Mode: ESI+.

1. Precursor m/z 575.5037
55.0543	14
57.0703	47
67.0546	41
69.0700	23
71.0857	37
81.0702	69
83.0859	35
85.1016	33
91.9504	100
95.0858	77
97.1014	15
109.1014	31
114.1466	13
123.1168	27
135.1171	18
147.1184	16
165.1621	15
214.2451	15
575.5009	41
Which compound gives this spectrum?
Best ion formula, uncertain: C37H67O4+. The call may need more than this one scan. Observed at 21.5 min. CE 27.5.
Annotated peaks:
575.5009 = C37H67O4+ precursor
147.1184 = C11H15+
135.1171 = C10H15+
123.1168 = C9H15+
109.1014 = C8H13+
97.1014 = C7H13+
95.0858 = C7H11+
85.1016 = C6H13+
83.0859 = C6H11+
81.0702 = C6H9+
71.0857 = C5H11+
69.0700 = C5H9+
67.0546 = C5H7+
57.0703 = C4H9+
55.0543 = C4H7+

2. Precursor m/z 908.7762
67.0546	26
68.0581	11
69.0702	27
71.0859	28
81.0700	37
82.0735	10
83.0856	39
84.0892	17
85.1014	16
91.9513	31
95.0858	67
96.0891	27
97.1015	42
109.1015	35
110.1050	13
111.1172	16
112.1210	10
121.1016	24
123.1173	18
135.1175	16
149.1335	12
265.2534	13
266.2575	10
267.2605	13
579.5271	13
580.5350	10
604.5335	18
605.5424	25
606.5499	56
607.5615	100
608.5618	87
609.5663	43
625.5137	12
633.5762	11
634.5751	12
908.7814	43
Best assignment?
Best ion formula, uncertain: C57H104NaO6+. The selected precursor is its M+1 isotope peak. The spectrum may be mixed. Observed at 21.4 min. CE 27.5.

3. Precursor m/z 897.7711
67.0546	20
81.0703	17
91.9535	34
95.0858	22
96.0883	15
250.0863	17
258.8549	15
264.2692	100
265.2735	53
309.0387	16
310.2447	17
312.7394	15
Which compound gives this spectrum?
Best ion formula, uncertain: C57H102NO6+. The selected precursor is its M+1 isotope peak. The spectrum may be mixed. Observed at 21.1 min. CE 27.5.

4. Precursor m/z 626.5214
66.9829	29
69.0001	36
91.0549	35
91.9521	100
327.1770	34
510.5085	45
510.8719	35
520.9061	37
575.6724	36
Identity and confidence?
Reads as inorganic or metal-containing ion. Observed at 21.1 min. CE 27.5.

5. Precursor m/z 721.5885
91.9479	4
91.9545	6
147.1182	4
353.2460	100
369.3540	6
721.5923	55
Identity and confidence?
A weak lead: CE 22:5, C49H78O2, [M+Na]+. Observed at 21.4 min. CE 27.5.
Annotated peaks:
721.5923 = C49H78NaO2+ precursor
369.3540 = C27H45+

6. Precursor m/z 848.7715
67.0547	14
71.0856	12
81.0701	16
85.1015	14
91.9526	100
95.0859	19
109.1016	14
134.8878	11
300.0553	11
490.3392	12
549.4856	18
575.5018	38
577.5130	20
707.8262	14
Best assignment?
Composition C53H102NO6+; not identified further. Observed at 21.5 min. CE 27.5.
Annotated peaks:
575.5018 = C37H67O4+
549.4856 = C35H65O4+
109.1016 = C8H13+
95.0859 = C7H11+
85.1015 = C6H13+
81.0701 = C6H9+
71.0856 = C5H11+
67.0547 = C5H7+

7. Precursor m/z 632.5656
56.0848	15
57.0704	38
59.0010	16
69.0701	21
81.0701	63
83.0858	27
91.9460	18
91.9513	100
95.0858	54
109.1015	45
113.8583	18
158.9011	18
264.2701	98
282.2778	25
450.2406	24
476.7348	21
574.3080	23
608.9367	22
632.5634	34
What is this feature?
Fragments with one fitting formula: 109.1015 C8H13+, 95.0858 C7H11+, 83.0858 C6H11+, 81.0701 C6H9+, 69.0701 C5H9+, 57.0704 C4H9+. No formula scored well. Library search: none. Observed at 21.3 min. CE 27.5.

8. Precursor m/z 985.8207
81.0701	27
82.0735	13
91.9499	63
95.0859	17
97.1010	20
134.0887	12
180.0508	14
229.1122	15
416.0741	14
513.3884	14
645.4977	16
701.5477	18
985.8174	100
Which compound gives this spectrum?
Composition C63H110NaO6+; not identified further. Another ion of the same compound would help confirm this. Observed at 21.4 min. CE 27.5.

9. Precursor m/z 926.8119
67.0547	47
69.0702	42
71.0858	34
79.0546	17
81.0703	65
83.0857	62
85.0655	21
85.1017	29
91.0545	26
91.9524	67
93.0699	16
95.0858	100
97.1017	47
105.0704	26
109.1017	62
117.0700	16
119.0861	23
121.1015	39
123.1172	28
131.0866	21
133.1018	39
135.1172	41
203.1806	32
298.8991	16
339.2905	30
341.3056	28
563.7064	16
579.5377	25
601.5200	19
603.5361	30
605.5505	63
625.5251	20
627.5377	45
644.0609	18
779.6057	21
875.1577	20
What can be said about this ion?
Best ion formula, uncertain: C59H108NO6+. Observed at 21.3 min. CE 27.5.
Annotated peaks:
627.5377 = C41H71O4+
625.5251 = C41H69O4+
605.5505 = C39H73O4+
603.5361 = C39H71O4+
601.5200 = C39H69O4+
579.5377 = C37H71O4+
341.3056 = C21H41O3+
339.2905 = C21H39O3+
203.1806 = C15H23+
135.1172 = C10H15+
133.1018 = C10H13+
131.0866 = C10H11+
123.1172 = C9H15+
121.1015 = C9H13+
119.0861 = C9H11+
117.0700 = C9H9+
109.1017 = C8H13+
105.0704 = C8H9+
97.1017 = C7H13+
95.0858 = C7H11+
93.0699 = C7H9+
91.0545 = C7H7+
85.1017 = C6H13+
85.0655 = C5H9O+
83.0857 = C6H11+
81.0703 = C6H9+
79.0546 = C6H7+
71.0858 = C5H11+
69.0702 = C5H9+
67.0547 = C5H7+

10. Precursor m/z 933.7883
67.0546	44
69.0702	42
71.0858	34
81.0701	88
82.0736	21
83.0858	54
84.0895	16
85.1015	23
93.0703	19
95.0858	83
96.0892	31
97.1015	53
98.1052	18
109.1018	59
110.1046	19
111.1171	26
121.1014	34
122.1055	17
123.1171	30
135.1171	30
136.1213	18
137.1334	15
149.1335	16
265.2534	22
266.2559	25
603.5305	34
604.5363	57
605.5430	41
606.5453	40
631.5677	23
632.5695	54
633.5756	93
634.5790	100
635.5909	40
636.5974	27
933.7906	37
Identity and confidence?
Composition C59H106NaO6+; not identified further. A better scan would help confirm this. The spectrum may be mixed. Observed at 21.4 min. CE 27.5.
Annotated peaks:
933.7906 = C59H106NaO6+ precursor
603.5305 = C37H72NaO4+
265.2534 = C18H33O+
149.1335 = C11H17+
137.1334 = C10H17+
135.1171 = C10H15+
123.1171 = C9H15+
121.1014 = C9H13+
111.1171 = C8H15+
109.1018 = C8H13+
97.1015 = C7H13+
95.0858 = C7H11+
93.0703 = C7H9+
85.1015 = C6H13+
83.0858 = C6H11+
81.0701 = C6H9+
71.0858 = C5H11+
69.0702 = C5H9+
67.0546 = C5H7+

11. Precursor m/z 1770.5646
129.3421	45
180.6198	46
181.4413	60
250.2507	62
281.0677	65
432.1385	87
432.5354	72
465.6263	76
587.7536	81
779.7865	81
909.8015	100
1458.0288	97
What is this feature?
Best ion formula, uncertain: C114H209O12+. Another ion of the same compound would help confirm this. Much of the strong signal is not assigned to this ion. Observed at 21.5 min. CE 27.5.

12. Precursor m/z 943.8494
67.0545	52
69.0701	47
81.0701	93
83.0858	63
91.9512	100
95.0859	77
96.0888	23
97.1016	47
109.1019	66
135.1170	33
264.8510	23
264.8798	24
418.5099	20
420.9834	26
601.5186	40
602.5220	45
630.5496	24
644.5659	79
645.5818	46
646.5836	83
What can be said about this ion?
Best ion formula, uncertain: C59H111N2O6+. Another ion of the same compound would help confirm this. Observed at 21.2 min. CE 27.5.
Annotated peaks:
646.5836 = C41H76NO4+
644.5659 = C41H74NO4+
630.5496 = C40H72NO4+
135.1170 = C10H15+
109.1019 = C8H13+
97.1016 = C7H13+
95.0859 = C7H11+
83.0858 = C6H11+
81.0701 = C6H9+
69.0701 = C5H9+
67.0545 = C5H7+

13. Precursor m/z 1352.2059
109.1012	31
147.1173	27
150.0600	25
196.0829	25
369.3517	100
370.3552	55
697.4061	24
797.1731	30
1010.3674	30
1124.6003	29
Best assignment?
Fragments with one fitting formula: 147.1173 C11H15+, 109.1012 C8H13+. No formula scored well. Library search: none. Observed at 21.4 min. CE 27.5.

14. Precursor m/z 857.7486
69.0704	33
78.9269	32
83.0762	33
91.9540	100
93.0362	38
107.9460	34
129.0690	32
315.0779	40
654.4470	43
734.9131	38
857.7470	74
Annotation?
Best ion formula, uncertain: C55H99O6+. The selected precursor is its M+2 isotope peak. Observed at 21.3 min. CE 27.5.

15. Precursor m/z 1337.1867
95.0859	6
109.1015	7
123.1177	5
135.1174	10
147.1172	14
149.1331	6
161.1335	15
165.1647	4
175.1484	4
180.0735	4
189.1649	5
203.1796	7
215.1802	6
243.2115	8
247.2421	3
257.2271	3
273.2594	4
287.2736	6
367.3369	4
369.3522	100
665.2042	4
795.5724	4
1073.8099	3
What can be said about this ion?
Fragments with one fitting formula: 161.1335 C12H17+, 149.1331 C11H17+, 147.1172 C11H15+, 135.1174 C10H15+, 109.1015 C8H13+, 95.0859 C7H11+. No formula scored well. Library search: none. Observed at 21.3 min. CE 27.5.

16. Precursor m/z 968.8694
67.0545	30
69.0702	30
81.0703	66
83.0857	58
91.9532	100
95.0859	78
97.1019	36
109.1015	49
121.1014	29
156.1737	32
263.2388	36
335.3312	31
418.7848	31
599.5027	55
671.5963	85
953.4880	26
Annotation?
Composition C62H114NO6+; not identified further. Observed at 21.3 min. CE 27.5.
Annotated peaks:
671.5963 = C44H79O4+
599.5027 = C39H67O4+
335.3312 = C23H43O+
263.2388 = C18H31O+
121.1014 = C9H13+
109.1015 = C8H13+
97.1019 = C7H13+
95.0859 = C7H11+
83.0857 = C6H11+
81.0703 = C6H9+
69.0702 = C5H9+
67.0545 = C5H7+

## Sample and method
Species: Mus musculus
Instrument: Thermo Q Exactive Orbitrap
Treatment: vehicle
Material: blood plasma
Medium: high-fat diet
Sample metadata: diet: HFD; chromatography: Reversed phase; Thermo Acclaim C30 (150 x 2.1mm,3um); sample source: Plasma
Project: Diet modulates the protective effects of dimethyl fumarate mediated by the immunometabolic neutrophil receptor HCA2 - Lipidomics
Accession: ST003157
